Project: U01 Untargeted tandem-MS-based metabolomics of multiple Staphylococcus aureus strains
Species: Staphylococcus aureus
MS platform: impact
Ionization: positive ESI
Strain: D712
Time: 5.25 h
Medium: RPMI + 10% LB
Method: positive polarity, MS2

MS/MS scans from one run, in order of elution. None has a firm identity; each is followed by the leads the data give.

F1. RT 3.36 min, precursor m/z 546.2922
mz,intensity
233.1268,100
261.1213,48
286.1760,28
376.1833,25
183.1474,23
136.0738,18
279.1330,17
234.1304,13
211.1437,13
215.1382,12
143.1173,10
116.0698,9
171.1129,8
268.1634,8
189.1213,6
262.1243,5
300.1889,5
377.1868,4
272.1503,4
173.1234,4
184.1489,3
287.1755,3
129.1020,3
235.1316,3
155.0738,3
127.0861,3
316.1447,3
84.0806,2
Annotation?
Likely formula C27H39N5O7 ([M+H]+, ion C27H40N5O7+). Confidence 0.86.
Peaks: 116.0698: C5H10NO2+; 136.0738: C8H10NO+; 143.1173: C7H15N2O+; 183.1474: C10H19N2O+; 189.1213: C8H17N2O3+; 211.1437: C11H19N2O2+; 215.1382: C10H19N2O3+; 233.1268: C13H17N2O2+; 261.1213: C14H17N2O3+; 268.1634: C13H22N3O3+; 286.1760: C18H24NO2+; 300.1889: C14H26N3O4+; 376.1833: C19H26N3O5+

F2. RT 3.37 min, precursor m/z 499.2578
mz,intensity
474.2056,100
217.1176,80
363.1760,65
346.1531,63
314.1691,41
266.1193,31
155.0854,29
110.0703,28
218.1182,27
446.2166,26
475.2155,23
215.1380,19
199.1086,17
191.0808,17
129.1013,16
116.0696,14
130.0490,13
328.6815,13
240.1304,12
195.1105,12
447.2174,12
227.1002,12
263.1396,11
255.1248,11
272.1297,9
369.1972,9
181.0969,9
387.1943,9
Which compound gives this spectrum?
Low-mass fragments fit 130.0490 C5H8NO3+, 116.0696 C5H10NO2+.

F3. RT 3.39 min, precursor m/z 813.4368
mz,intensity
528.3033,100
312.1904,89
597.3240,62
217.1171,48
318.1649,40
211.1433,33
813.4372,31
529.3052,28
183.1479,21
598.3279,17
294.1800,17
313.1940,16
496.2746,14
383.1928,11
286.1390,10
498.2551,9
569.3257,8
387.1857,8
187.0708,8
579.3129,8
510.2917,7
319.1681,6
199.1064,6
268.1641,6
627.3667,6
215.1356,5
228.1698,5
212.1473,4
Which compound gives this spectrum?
Likely formula C36H60N8O13 ([M+H]+, ion C36H61N8O13+). Confidence 0.81.
Peaks: 183.1479: C10H19N2O+; 199.1064: C9H15N2O3+; 211.1433: C11H19N2O2+; 268.1641: C13H22N3O3+

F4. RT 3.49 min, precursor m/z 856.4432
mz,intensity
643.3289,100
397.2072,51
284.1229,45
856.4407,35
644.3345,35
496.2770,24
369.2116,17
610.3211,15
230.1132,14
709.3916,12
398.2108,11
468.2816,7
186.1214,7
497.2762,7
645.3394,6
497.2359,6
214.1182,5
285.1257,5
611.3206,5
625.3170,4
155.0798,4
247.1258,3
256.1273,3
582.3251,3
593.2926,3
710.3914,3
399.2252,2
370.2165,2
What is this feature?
Likely formula C37H61N9O14 ([M+H]+, ion C37H62N9O14+). Confidence 0.84.
Structure candidates for C37H61N9O14 [M+H]+, most likely first: CCC(C)C(NC(=O)C(CCC(=O)O)NC(=O)CNC(=O)C1CCCN1C(=O)C(NC(=O)C(N)CC(N)=O)C(C)C)C(=O)NC(C(=O)NC(CCC(=O)O)C(=O)O)C(C)C (in silico) (0.07); CC(C)CC(NC(=O)C(CCC(=O)O)NC(=O)CNC(=O)C1CCCN1C(=O)C(NC(=O)C(N)CC(N)=O)C(C)C)C(=O)NC(C(=O)NC(CCC(=O)O)C(=O)O)C(C)C (in silico) (0.04); other (0.89)
Peaks: 186.1214: C8H16N3O2+; 856.4407: C37H62N9O14+ precursor

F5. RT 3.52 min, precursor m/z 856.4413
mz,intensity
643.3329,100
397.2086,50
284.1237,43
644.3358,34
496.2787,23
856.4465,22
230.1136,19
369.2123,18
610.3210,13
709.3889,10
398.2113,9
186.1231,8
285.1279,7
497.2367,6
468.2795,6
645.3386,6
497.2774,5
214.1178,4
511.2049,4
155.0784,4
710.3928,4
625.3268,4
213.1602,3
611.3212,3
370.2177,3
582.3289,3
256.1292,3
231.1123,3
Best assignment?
Likely formula C37H61N9O14 ([M+H]+, ion C37H62N9O14+). Confidence 0.84.
Structure candidates for C37H61N9O14 [M+H]+, most likely first: CCC(C)C(NC(=O)C(CCC(=O)O)NC(=O)CNC(=O)C1CCCN1C(=O)C(NC(=O)C(N)CC(N)=O)C(C)C)C(=O)NC(C(=O)NC(CCC(=O)O)C(=O)O)C(C)C (in silico) (0.07); CC(C)CC(NC(=O)C(CCC(=O)O)NC(=O)CNC(=O)C1CCCN1C(=O)C(NC(=O)C(N)CC(N)=O)C(C)C)C(=O)NC(C(=O)NC(CCC(=O)O)C(=O)O)C(C)C (in silico) (0.04); other (0.89)

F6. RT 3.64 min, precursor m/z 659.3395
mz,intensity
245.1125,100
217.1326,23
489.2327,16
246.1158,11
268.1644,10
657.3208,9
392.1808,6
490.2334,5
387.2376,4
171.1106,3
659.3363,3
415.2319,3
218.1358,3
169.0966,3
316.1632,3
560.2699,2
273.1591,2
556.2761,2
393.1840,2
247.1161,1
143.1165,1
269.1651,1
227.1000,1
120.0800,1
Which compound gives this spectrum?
Likely CC(NC(=O)C(N)C(C)C)C(=O)N1CCCC1C(=O)NC(Cc1ccccc1)C(=O)N1CCCC1C(=O)NC(CCC(=O)O)C(=O)O or a close isomer (C32H46N6O9, [M+H]+). Confidence 0.80.
Structure candidates for C32H46N6O9 [M+H]+, most likely first: CC(NC(=O)C(N)C(C)C)C(=O)N1CCCC1C(=O)NC(Cc1ccccc1)C(=O)N1CCCC1C(=O)NC(CCC(=O)O)C(=O)O (0.80); other (0.20)
Peaks: 217.1326: C13H17N2O+; 659.3363: C32H47N6O9+ precursor

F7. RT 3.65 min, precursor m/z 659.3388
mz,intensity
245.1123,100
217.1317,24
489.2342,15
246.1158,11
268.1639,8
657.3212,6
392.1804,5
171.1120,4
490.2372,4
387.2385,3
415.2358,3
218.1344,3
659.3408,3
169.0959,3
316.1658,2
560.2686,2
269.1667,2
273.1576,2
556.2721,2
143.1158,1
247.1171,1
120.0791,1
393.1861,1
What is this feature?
Likely CC(NC(=O)C(N)C(C)C)C(=O)N1CCCC1C(=O)NC(Cc1ccccc1)C(=O)N1CCCC1C(=O)NC(CCC(=O)O)C(=O)O or a close isomer (C32H46N6O9, [M+H]+). Likely class: Carboxylic acids and derivatives. Confidence 0.80.
Structure candidates for C32H46N6O9 [M+H]+, most likely first: CC(NC(=O)C(N)C(C)C)C(=O)N1CCCC1C(=O)NC(Cc1ccccc1)C(=O)N1CCCC1C(=O)NC(CCC(=O)O)C(=O)O (0.80); other (0.20)
Peaks: 171.1120: C8H15N2O2+; 217.1317: C13H17N2O+; 268.1639: C13H22N3O3+; 489.2342: C29H33N2O5+; 659.3408: C32H47N6O9+ precursor

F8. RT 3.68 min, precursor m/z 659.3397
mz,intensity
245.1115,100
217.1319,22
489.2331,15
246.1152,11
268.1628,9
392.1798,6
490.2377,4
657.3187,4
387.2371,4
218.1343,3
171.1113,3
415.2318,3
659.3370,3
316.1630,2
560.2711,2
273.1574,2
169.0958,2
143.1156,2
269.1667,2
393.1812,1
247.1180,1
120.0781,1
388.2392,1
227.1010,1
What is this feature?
Likely CC(NC(=O)C(N)C(C)C)C(=O)N1CCCC1C(=O)NC(Cc1ccccc1)C(=O)N1CCCC1C(=O)NC(CCC(=O)O)C(=O)O or a close isomer (C32H46N6O9, [M+H]+). Confidence 0.80.
Structure candidates for C32H46N6O9 [M+H]+, most likely first: CC(NC(=O)C(N)C(C)C)C(=O)N1CCCC1C(=O)NC(Cc1ccccc1)C(=O)N1CCCC1C(=O)NC(CCC(=O)O)C(=O)O (0.80); other (0.20)
Peaks: 217.1319: C13H17N2O+; 268.1628: C13H22N3O3+; 659.3370: C32H47N6O9+ precursor
